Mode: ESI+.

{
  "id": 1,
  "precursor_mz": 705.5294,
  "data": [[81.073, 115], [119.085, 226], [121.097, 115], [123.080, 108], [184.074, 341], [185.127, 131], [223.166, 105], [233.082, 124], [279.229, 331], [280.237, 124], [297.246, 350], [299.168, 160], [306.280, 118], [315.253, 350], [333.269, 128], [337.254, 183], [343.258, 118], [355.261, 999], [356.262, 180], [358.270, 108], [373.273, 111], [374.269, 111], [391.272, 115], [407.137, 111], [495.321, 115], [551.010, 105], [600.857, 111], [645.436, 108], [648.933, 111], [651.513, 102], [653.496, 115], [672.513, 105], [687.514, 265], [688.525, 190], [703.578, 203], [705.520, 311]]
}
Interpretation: Fragments with one fitting formula: 123.080 C8H11O+, 121.097 C4H13N2O2+, 119.085 C9H11+. No confident formula. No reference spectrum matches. RT = 9.5 min

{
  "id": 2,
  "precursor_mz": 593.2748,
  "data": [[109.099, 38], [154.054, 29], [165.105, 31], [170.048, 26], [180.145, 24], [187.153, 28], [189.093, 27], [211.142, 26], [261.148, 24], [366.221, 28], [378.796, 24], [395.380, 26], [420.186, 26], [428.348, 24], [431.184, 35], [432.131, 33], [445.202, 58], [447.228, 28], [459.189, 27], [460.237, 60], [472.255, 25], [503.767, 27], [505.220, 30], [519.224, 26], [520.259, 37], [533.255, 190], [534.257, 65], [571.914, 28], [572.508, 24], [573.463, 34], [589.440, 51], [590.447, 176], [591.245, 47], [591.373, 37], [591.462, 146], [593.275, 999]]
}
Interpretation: Best ion formula, uncertain: C35H37N4O5+. This scan alone may not settle the call. RT = 10.6 min

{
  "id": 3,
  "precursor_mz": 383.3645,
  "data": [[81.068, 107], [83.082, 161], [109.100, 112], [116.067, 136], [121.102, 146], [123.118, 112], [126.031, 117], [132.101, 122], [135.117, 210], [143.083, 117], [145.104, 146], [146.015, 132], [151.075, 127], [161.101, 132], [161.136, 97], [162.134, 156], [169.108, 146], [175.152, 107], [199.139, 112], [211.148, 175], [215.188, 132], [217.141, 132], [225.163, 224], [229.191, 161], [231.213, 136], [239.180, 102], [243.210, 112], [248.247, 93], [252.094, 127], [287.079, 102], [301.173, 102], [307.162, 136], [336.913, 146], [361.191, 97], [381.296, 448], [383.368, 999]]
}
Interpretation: Fragments with one fitting formula: 169.108 C7H13N4O+, 135.117 C10H15+. No confident formula. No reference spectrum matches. RT = 10.9 min

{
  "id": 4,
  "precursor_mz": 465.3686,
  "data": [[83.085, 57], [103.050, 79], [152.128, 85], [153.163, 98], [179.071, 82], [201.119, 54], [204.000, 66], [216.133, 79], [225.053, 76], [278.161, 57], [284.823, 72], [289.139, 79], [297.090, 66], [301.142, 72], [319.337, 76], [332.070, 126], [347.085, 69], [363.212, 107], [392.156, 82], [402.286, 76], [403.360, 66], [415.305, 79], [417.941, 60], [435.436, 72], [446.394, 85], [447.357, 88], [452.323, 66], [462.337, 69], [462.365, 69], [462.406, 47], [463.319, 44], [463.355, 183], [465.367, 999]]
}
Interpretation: Losses from the precursor: H2O to 447.357. Fragments with one fitting formula: 153.163 C11H21+, 103.050 C3H7N2O2+, 83.085 C6H11+. No confident formula. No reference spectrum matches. RT = 12.2 min

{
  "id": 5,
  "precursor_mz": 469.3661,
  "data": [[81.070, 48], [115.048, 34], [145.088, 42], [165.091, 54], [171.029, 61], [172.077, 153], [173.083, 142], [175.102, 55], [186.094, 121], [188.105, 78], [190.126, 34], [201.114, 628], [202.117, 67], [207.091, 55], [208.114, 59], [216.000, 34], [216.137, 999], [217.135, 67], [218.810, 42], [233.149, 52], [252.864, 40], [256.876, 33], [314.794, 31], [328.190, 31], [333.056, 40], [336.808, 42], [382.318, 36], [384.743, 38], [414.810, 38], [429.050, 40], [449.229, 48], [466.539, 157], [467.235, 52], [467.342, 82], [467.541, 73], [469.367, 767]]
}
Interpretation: Fragments with one fitting formula: 171.029 C7H7O5+, 165.091 C10H13O2+. No confident formula. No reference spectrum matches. RT = 12.7 min

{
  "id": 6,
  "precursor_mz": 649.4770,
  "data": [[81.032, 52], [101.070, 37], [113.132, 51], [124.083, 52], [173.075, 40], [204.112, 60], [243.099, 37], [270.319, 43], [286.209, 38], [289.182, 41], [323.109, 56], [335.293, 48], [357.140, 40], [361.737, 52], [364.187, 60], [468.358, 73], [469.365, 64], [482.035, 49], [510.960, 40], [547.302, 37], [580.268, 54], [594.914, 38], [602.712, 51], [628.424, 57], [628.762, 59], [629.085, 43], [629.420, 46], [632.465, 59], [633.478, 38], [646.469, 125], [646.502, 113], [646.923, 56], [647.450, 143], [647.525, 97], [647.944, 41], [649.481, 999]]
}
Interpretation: Fragments with one fitting formula: 113.132 C8H17+, 101.070 C4H9N2O+. No confident formula. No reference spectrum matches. RT = 13.5 min

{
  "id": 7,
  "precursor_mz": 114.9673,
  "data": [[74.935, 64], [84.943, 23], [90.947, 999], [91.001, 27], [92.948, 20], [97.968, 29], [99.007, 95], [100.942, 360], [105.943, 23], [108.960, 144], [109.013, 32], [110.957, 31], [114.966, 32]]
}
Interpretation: Reads as inorganic or metal-containing ion. Estimated probability 0.80. RT = 15.0 min

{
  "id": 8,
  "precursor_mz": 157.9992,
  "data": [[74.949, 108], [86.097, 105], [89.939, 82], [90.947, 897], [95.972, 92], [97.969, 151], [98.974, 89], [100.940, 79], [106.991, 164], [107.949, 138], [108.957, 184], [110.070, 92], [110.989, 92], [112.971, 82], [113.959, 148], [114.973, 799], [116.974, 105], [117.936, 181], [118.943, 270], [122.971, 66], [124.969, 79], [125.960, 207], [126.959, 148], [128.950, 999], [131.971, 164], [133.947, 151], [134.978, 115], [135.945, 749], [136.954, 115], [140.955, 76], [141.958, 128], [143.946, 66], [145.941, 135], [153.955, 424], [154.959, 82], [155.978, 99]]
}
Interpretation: Reads as inorganic or metal-containing ion. Estimated probability 0.80. RT = 15.0 min

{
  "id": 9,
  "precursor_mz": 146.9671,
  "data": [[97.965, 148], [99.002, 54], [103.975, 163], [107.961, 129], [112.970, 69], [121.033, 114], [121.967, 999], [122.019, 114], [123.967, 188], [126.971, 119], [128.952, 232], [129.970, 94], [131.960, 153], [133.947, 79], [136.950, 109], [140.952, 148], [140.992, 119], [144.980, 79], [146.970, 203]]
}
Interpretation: Reads as inorganic or metal-containing ion. Estimated probability 0.65. RT = 15.0 min

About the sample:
Organism or sample type: Mus musculus
Mass spectrometer: maXis
Material: feces
Time: 2-3 months
Strain: FVB
Method: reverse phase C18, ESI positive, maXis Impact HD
Antibiotics: none
Extract: ethanol-water (9:1)
Health: TGFbRflox/flox
Treatment: normal chow diet
Title: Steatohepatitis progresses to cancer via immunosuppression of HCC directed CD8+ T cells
